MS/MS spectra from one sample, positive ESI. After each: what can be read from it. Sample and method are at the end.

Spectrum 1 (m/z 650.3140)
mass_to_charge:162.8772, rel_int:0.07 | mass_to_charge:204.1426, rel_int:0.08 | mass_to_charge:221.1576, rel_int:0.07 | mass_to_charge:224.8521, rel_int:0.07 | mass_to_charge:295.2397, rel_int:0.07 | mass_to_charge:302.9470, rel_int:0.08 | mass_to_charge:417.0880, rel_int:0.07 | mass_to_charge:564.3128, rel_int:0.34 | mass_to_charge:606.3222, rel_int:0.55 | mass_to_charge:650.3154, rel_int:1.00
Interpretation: Best ion formula, uncertain: C31H49NNaO12+. Another ion of the same compound would help confirm this. Estimated probability 0.58. RT = 5.5 min.
Assigned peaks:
  650.3154: C31H49NNaO12+ precursor
  606.3222: C30H49NNaO10+
  564.3128: C28H47NNaO9+
  417.0880: C14H20NNaO12+•

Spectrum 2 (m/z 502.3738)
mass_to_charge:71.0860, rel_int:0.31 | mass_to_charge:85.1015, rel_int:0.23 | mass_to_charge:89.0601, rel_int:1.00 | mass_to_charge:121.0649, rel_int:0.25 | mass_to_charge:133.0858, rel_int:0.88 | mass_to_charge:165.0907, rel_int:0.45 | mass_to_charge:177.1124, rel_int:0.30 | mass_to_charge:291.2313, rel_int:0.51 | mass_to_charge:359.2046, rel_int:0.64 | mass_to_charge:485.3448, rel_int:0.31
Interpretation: [M+NH4]+ of C27H48O7; a weak lead is CCCCCCCCCc1ccc(OCCOCCOCCOCCOCCOCCO)cc1 or something close to it. Estimated probability 0.51. RT = 7.3 min.
Assigned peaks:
  165.0907: C10H13O2+
  121.0649: C8H9O+
  85.1015: C6H13+
  71.0860: C5H11+
Possible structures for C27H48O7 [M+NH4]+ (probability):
  CCCCCCC(C)(C)c1ccc(OCCOCCOCCOCCOCCOCCO)cc1 21%
  CCCCCCCCCc1ccc(OCCOCCOCCOCCOCCOCCO)cc1 14%
  something else 65%

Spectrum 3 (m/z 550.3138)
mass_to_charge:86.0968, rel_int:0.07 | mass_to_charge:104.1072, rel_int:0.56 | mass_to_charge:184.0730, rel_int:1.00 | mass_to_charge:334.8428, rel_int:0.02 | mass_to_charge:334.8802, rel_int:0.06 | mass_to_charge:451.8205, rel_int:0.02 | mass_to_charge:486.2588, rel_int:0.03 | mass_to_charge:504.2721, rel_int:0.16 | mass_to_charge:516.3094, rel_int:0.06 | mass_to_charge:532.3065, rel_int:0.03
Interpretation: C26H49NO9P+; most likely C26H48NO9P as [M+H]+. No structure assigned. Estimated probability 0.84. RT = 6.6 min.
Assigned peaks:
  504.2721: C24H43NO8P+
  184.0730: C5H15NO4P+
  104.1072: C5H14NO+
  86.0968: C5H12N+

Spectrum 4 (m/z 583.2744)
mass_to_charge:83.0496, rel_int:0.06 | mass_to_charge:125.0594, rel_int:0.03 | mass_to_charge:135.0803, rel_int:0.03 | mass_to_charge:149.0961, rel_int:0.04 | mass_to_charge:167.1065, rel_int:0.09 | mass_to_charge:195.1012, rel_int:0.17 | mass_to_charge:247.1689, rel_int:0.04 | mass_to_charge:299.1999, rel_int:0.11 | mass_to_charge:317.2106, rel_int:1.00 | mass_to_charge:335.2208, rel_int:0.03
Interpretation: Best ion formula, uncertain: C29H43O12+. Estimated probability 0.65. RT = 5.5 min.
Assigned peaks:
  317.2106: C20H29O3+
  299.1999: C20H27O2+
  195.1012: C11H15O3+
  167.1065: C10H15O2+
  149.0961: C10H13O+
  83.0496: C5H7O+

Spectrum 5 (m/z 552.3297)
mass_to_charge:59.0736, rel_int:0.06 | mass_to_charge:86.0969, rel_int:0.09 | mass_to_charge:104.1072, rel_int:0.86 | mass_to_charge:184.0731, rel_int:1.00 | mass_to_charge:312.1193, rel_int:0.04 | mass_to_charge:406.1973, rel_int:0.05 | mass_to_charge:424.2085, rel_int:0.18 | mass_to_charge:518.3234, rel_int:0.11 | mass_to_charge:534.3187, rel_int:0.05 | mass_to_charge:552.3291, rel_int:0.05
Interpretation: Tentatively the lipid LPC 18:2;O2 (C26H50NO9P, [M+H]+). Estimated probability 0.91. RT = 7.1 min.
Assigned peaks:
  552.3291: C26H51NO9P+ precursor
  534.3187: C26H49NO8P+
  424.2085: C18H35NO8P+
  406.1973: C18H33NO7P+
  312.1193: C11H23NO7P+
  184.0731: C5H15NO4P+
  104.1072: C5H14NO+
  86.0969: C5H12N+

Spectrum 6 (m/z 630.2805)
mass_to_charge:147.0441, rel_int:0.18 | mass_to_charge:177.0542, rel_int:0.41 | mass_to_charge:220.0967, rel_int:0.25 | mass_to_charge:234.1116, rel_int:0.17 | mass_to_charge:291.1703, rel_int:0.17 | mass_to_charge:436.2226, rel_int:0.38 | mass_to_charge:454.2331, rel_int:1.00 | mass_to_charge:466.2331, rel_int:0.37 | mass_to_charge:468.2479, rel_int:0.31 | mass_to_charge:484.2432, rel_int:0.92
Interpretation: [M+H]+ of C35H39N3O8; a weak lead is COc1cc(C=CC(=O)NCCCN(CCCCNC(=O)C=Cc2ccc(O)cc2)C(=O)C=Cc2ccc(O)c(O)c2)ccc1O or something close to it. Estimated probability 0.52. RT = 5.6 min.
Assigned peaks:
  484.2432: C26H34N3O6+
  468.2479: C26H34N3O5+
  466.2331: C26H32N3O5+
  454.2331: C25H32N3O5+
  436.2226: C25H30N3O4+
  291.1703: C16H23N2O3+
  234.1116: C13H16NO3+
  220.0967: C12H14NO3+
  177.0542: C10H9O3+
  147.0441: C9H7O2+
Possible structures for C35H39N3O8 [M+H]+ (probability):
  COc1cc(C=CC(=O)NCCCCN(CCCNC(=O)C=Cc2ccc(O)cc2)C(=O)C=Cc2ccc(O)c(O)c2)ccc1O 30%
  COc1cc(C=CC(=O)NCCCN(CCCCNC(=O)C=Cc2ccc(O)cc2)C(=O)C=Cc2ccc(O)c(O)c2)ccc1O 23%
  something else 47%

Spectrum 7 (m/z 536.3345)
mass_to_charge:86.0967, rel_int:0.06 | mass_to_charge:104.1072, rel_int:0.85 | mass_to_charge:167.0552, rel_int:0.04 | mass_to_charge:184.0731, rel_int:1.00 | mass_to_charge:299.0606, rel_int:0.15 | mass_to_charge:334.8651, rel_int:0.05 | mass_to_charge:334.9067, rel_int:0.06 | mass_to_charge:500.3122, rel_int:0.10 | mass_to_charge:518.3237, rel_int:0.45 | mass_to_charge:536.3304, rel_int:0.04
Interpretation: Tentatively the lipid LPC 18:2;O (C26H50NO8P, [M+H]+). Estimated probability 0.93. RT = 6.8 min.
Assigned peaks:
  536.3304: C26H51NO8P+ precursor
  518.3237: C26H49NO7P+
  500.3122: C26H47NO6P+
  184.0731: C5H15NO4P+
  104.1072: C5H14NO+
  86.0967: C5H12N+

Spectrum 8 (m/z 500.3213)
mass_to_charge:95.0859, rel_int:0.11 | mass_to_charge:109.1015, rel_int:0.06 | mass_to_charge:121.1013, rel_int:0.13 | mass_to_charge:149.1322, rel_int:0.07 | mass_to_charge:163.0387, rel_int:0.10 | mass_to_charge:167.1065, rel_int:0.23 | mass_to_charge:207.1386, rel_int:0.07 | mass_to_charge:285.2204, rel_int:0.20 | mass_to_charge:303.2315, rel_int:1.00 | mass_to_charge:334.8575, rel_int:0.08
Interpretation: Best ion formula, uncertain: C26H46NO8+. Estimated probability 0.87. RT = 6.3 min.
Assigned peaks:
  303.2315: C20H31O2+
  207.1386: C13H19O2+
  167.1065: C10H15O2+
  163.0387: C9H7O3+
  149.1322: C11H17+
  121.1013: C9H13+
  109.1015: C8H13+
  95.0859: C7H11+
Possible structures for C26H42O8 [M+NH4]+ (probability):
  CC1(C)CC(=O)CC2(C)C3CCC(C)(C(O)COC4OC(CO)C(O)C(O)C4O)C=C3CCC12 12%
  something else 88%

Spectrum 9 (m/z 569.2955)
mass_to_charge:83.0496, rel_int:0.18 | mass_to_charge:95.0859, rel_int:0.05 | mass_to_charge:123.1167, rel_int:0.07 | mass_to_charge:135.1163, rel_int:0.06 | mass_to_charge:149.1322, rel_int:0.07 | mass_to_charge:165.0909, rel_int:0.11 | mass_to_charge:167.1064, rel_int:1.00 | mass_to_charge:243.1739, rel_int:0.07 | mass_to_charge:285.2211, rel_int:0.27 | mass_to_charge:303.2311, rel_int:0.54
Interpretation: Best ion formula, uncertain: C29H45O11+. Estimated probability 0.78. RT = 6.7 min.
Assigned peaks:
  303.2311: C20H31O2+
  285.2211: C20H29O+
  243.1739: C17H23O+
  167.1064: C10H15O2+
  165.0909: C10H13O2+
  149.1322: C11H17+
  135.1163: C10H15+
  123.1167: C9H15+
  95.0859: C7H11+
  83.0496: C5H7O+

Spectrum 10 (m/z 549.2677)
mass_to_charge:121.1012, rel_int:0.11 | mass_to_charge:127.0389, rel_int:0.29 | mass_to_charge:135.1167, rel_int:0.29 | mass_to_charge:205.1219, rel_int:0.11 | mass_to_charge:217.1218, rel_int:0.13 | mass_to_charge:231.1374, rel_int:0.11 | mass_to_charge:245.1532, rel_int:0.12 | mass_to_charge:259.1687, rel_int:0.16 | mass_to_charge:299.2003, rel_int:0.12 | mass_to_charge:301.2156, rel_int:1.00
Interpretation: Ion formula C29H41O10+; adduct and structure open. Estimated probability 0.99. RT = 6.1 min.
Assigned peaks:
  301.2156: C20H29O2+
  299.2003: C20H27O2+
  259.1687: C17H23O2+
  245.1532: C16H21O2+
  231.1374: C15H19O2+
  217.1218: C14H17O2+
  205.1219: C13H17O2+
  135.1167: C10H15+
  127.0389: C6H7O3+
  121.1012: C9H13+
Possible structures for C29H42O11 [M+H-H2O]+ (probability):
  C=C1CCC2C(C)(COC3OC(COC(=O)CC(=O)O)C(O)C(O)C3O)CCCC2(C)C1CCC1=CCOC1=O 30%
  something else 70%

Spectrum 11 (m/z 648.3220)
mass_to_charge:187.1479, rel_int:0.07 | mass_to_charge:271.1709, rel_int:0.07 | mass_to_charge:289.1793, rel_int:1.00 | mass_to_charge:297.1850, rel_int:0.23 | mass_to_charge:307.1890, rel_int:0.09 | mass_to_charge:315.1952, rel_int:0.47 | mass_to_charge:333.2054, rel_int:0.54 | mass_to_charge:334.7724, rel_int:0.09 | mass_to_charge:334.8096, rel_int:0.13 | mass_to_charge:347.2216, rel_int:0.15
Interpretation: C30H50NO14+; most likely C30H46O14 as [M+NH4]+. No structure assigned. Estimated probability 0.88. RT = 5.6 min.
Assigned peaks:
  347.2216: C21H31O4+
  333.2054: C20H29O4+
  315.1952: C20H27O3+
  307.1890: C18H27O4+
  297.1850: C20H25O2+
  289.1793: C18H25O3+
  187.1479: C14H19+

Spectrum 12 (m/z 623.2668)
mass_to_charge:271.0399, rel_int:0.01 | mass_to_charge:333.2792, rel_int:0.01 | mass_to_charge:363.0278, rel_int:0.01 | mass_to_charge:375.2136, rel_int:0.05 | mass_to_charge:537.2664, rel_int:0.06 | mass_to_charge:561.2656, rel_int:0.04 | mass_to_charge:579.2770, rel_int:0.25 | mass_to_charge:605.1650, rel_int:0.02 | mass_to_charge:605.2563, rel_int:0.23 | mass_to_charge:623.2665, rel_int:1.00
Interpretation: Best ion formula, uncertain: C29H44NaO13+. Estimated probability 0.77. RT = 5.5 min.
Assigned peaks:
  623.2665: C29H44NaO13+ precursor
  605.2563: C29H42NaO12+
  579.2770: C28H44NaO11+
  561.2656: C28H42NaO10+
  537.2664: C26H42NaO10+
  375.2136: C20H32NaO5+
  333.2792: C22H37O2+

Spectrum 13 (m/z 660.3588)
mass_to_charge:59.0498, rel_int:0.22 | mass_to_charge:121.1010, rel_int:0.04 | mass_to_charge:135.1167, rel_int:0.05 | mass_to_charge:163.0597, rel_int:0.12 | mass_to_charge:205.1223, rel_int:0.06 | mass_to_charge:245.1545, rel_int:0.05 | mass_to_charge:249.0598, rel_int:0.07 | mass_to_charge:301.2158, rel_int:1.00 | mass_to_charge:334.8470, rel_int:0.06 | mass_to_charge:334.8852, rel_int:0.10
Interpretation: Best ion formula, uncertain: C32H54NO13+. Estimated probability 0.70. RT = 6.5 min.
Assigned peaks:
  301.2158: C20H29O2+
  249.0598: C9H13O8+
  245.1545: C16H21O2+
  205.1223: C13H17O2+
  163.0597: C6H11O5+
  135.1167: C10H15+
  121.1010: C9H13+
  59.0498: C3H7O+

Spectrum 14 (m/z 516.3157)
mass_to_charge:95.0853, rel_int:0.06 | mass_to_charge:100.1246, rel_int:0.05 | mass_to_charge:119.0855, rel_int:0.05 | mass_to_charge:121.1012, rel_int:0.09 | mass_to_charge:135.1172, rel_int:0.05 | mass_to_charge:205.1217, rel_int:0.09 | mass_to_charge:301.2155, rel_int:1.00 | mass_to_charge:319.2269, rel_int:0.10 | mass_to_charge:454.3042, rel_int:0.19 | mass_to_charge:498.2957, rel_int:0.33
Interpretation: Best ion formula, uncertain: C26H46NO9+. Much of the strong signal is not assigned to this ion. RT = 5.8 min

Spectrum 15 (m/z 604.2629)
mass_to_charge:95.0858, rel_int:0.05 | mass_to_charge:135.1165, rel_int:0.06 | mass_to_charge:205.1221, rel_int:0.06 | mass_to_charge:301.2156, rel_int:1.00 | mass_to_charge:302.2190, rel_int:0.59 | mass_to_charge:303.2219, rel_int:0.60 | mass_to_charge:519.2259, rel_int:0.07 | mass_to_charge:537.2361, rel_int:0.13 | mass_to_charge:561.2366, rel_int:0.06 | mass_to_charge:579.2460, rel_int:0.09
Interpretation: Small ions: 135.1165 C10H15+, 95.0858 C7H11+. No formula scored well. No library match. RT = 6.2 min

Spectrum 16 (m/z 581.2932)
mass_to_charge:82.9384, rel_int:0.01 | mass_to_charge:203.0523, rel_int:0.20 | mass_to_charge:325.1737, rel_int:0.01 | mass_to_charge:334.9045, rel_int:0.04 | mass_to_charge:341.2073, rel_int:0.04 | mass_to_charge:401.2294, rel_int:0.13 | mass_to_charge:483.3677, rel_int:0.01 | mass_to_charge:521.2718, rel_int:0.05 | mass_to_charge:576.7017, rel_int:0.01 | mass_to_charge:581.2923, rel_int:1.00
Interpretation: Ion formula C28H46NaO11+; adduct and structure open. This scan alone may not settle the call. Estimated probability 0.90. RT = 6.9 min.
Assigned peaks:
  581.2923: C28H46NaO11+ precursor
  521.2718: C26H42NaO9+
  401.2294: C22H34NaO5+
  341.2073: C20H30NaO3+
  203.0523: C6H12NaO6+
Possible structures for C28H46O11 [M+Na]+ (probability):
  CC(=O)OCC(O)C1(C)C=C2C(OO)CC3C(C)(C)C(OC4OC(CO)C(O)C(O)C4O)CCC3(C)C2CC1 11%
  CC(=O)OCC(O)C1(C)CCC2C(=CCC3C(C)(C)C(OC4OC(CO)C(O)C(O)C4O)CCC23C)C1OO 4%
  something else 85%

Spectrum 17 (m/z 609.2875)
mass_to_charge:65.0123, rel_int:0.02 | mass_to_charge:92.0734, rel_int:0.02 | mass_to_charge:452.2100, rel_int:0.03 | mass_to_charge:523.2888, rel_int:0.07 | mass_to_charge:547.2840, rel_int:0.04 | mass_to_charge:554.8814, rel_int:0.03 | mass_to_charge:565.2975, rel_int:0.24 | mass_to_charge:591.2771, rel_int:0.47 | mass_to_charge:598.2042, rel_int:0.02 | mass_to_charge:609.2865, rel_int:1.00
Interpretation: C29H46NaO12+; most likely C29H46O12 as [M+Na]+. No structure assigned. This scan alone may not settle the call. Estimated probability 0.84. RT = 6.7 min.
Assigned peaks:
  609.2865: C29H46NaO12+ precursor
  591.2771: C29H44NaO11+
  565.2975: C28H46NaO10+
  523.2888: C26H44NaO9+

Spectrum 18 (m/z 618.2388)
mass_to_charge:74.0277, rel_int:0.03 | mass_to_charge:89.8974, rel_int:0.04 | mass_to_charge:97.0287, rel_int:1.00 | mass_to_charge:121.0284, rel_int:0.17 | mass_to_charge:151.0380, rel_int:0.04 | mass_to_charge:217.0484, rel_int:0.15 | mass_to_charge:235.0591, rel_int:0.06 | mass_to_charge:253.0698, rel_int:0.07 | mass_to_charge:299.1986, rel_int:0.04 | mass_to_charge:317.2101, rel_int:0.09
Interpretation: C27H40NO15+; most likely C27H36O15 as [M+NH4]+. No structure assigned. Estimated probability 0.71. RT = 5.7 min.
Assigned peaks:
  317.2101: C20H29O3+
  253.0698: C12H13O6+
  235.0591: C12H11O5+
  121.0284: C7H5O2+
  97.0287: C5H5O2+

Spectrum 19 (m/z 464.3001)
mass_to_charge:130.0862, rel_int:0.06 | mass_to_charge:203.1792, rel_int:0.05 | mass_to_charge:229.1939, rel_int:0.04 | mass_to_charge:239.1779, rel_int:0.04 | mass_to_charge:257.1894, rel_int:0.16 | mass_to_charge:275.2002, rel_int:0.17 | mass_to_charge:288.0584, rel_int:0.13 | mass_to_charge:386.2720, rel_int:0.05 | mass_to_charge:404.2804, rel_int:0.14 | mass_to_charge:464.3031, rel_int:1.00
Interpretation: Best ion formula, uncertain: C26H42NO6+. Estimated probability 0.63. RT = 6.5 min.
Assigned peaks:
  464.3031: C26H42NO6+ precursor
  404.2804: C24H38NO4+
  275.2002: C18H27O2+
  257.1894: C18H25O+
  203.1792: C15H23+
  130.0862: C6H12NO2+

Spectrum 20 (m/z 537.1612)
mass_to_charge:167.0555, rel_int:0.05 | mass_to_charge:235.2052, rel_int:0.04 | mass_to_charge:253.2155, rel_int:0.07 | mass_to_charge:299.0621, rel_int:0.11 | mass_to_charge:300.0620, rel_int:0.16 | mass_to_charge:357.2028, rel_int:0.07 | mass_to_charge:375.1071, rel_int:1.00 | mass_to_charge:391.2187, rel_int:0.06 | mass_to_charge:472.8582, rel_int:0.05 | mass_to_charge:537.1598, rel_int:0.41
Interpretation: C25H29O13+; most likely C25H28O13 as [M+H]+. No structure assigned. This scan alone may not settle the call. Estimated probability 0.84. RT = 5.6 min.
Assigned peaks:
  537.1598: C25H29O13+ precursor
  375.1071: C19H19O8+
  300.0620: C16H12O6+•
  299.0621: C9H15O11+
  167.0555: C5H11O6+

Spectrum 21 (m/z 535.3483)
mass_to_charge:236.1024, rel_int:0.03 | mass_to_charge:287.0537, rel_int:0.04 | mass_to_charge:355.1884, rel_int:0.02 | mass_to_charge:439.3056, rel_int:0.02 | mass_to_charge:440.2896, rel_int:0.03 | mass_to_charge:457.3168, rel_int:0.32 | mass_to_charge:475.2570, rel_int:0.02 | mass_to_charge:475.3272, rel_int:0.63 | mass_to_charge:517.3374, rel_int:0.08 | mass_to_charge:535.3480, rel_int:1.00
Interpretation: Mass differences fit H2O to 517.3374, C2H4O2 to 475.3272. Candidate ion formulas, none certain: C28H47N4O6+ (82% of fragment height). The first would be C28H46N4O6 as [M+H]+. Assuming C28H47N4O6+: fragments: 517.3374 C28H45N4O5+, 475.3272 C26H43N4O4+, 457.3168 C26H41N4O3+, 440.2896 C26H38N3O3+, 236.1024 C11H14N3O3+. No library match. RT = 5.8 min

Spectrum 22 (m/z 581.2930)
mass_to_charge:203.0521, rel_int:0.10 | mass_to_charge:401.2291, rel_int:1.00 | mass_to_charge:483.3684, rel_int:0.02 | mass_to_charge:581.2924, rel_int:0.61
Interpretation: Best ion formula, uncertain: C28H46NaO11+. Estimated probability 0.83. RT = 7.4 min.
Assigned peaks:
  581.2924: C28H46NaO11+ precursor
  401.2291: C22H34NaO5+
  203.0521: C6H12NaO6+

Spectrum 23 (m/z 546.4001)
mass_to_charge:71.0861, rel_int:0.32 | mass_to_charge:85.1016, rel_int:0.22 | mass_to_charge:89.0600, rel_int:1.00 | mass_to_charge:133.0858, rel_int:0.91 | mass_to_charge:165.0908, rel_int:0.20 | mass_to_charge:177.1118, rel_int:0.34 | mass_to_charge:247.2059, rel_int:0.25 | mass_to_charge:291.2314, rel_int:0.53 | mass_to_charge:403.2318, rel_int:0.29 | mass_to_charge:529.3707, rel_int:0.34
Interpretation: [M+NH4]+ of C29H52O8; a weak lead is CCCCCCCCCc1ccc(OCCOCCOCCOCCOCCOCCOCCO)cc1 or something close to it. Class: Benzene and substituted derivatives. Estimated probability 0.52. RT = 7.3 min.
Assigned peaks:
  403.2318: C20H35O8+
  291.2314: C19H31O2+
  247.2059: C17H27O+
  165.0908: C10H13O2+
  85.1016: C6H13+
  71.0861: C5H11+
Possible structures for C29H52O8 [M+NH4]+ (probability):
  CCCCCCCCCc1ccc(OCCOCCOCCOCCOCCOCCOCCO)cc1 22%
  CCCCCCC(C)(C)c1ccc(OCCOCCOCCOCCOCCOCCOCCO)cc1 18%
  something else 60%

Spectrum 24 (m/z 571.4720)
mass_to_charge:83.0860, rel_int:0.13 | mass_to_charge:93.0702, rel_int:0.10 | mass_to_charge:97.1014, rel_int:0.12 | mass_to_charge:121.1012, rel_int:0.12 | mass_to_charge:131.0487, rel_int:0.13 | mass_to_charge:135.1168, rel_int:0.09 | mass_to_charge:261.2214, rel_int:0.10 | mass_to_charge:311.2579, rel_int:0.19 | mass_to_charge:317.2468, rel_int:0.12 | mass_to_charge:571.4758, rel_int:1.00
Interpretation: Best ion formula, uncertain: C37H63O4+. RT = 7.4 min.
Assigned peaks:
  571.4758: C37H63O4+ precursor
  317.2468: C21H33O2+
  311.2579: C19H35O3+
  261.2214: C18H29O+
  135.1168: C10H15+
  131.0487: C9H7O+
  121.1012: C9H13+
  97.1014: C7H13+
  93.0702: C7H9+
  83.0860: C6H11+

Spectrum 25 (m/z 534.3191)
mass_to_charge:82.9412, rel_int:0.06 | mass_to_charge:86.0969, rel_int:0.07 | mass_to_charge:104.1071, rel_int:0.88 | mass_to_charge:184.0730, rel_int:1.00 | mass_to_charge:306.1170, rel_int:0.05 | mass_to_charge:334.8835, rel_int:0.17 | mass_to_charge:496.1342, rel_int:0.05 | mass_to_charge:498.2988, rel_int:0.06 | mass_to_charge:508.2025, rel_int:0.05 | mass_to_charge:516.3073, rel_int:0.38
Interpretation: Likely the lipid PC 18:2 (C26H48NO8P, [M+H]+). Estimated probability 0.86. RT = 6.5 min.
Assigned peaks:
  516.3073: C26H47NO7P+
  498.2988: C26H45NO6P+
  184.0730: C5H15NO4P+
  104.1071: C5H14NO+
  86.0969: C5H12N+

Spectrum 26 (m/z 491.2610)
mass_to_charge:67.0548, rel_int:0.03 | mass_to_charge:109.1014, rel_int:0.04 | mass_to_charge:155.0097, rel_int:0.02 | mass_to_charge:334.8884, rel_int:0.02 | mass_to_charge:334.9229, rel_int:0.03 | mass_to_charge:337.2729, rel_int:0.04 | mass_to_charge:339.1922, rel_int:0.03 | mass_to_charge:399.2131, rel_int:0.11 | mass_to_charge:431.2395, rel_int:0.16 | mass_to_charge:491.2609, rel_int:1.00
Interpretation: Best ion formula, uncertain: C25H40NaO8+. Estimated probability 0.80. RT = 7.3 min.
Assigned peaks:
  491.2609: C25H40NaO8+ precursor
  431.2395: C23H36NaO6+
  399.2131: C22H32NaO5+
  339.1922: C20H28NaO3+
  109.1014: C8H13+
  67.0548: C5H7+

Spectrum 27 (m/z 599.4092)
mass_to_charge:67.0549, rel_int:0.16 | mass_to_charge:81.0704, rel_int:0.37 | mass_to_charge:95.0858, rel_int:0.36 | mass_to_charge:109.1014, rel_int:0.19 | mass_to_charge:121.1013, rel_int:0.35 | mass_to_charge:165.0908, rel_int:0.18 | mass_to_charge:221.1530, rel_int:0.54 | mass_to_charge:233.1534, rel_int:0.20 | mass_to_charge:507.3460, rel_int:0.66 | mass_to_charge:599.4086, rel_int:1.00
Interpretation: Best ion formula, uncertain: C40H55O4+. Estimated probability 0.72. RT = 7.3 min.
Assigned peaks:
  599.4086: C40H55O4+ precursor
  507.3460: C33H47O4+
  233.1534: C15H21O2+
  221.1530: C14H21O2+
  165.0908: C10H13O2+
  121.1013: C9H13+
  109.1014: C8H13+
  95.0858: C7H11+
  81.0704: C6H9+
  67.0549: C5H7+

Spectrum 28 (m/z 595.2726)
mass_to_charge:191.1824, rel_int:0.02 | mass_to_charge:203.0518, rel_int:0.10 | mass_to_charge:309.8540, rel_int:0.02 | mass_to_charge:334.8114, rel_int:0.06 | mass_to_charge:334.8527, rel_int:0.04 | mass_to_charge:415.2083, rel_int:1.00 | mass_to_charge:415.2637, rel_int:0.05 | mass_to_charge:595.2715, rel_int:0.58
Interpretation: Best ion formula, uncertain: C28H44NaO12+. Estimated probability 0.80. RT = 6.0 min.
Assigned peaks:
  595.2715: C28H44NaO12+ precursor
  415.2083: C22H32NaO6+
  203.0518: C6H12NaO6+
Possible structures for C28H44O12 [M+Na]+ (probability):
  Picrasinoside G, COC1=CC(C)C2CC3OC(OC4OC(CO)C(O)C(O)C4O)CC4C(C)(O)C(OC)C(O)C(C2(C)C1=O)C34C 11%
  something else 89%

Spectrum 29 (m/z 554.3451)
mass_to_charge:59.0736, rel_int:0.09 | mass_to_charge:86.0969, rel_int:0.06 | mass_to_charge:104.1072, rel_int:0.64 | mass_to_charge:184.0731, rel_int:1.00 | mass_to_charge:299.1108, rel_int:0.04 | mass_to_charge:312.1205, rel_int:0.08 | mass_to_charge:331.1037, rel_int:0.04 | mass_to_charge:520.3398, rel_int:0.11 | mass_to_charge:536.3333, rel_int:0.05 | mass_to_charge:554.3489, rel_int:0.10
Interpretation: Tentatively the lipid PC 18:0;O (C26H52NO9P, [M+H]+). Estimated probability 0.90. RT = 7.3 min.
Assigned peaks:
  554.3489: C26H53NO9P+ precursor
  536.3333: C26H51NO8P+
  312.1205: C11H23NO7P+
  184.0731: C5H15NO4P+
  104.1072: C5H14NO+
  86.0969: C5H12N+

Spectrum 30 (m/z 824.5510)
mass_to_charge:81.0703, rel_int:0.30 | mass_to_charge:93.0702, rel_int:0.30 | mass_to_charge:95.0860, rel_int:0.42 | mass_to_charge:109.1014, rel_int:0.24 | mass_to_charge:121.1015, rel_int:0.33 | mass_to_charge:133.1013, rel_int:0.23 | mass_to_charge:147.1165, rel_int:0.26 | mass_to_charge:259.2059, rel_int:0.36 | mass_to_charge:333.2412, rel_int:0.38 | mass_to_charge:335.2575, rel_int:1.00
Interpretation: Small ions: 147.1165 C11H15+, 133.1013 C10H13+, 121.1015 C9H13+, 109.1014 C8H13+, 95.0860 C7H11+, 93.0702 C7H9+, 81.0703 C6H9+. No formula scored well. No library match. RT = 7.4 min

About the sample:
Organism: Vitex agnus-castus
MS platform: Orbitrap Fusion
Study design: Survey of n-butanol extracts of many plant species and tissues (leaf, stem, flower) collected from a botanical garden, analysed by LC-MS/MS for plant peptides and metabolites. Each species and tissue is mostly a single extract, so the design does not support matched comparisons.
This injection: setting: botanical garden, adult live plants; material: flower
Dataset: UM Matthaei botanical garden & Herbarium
Keywords: Plant peptides
MassIVE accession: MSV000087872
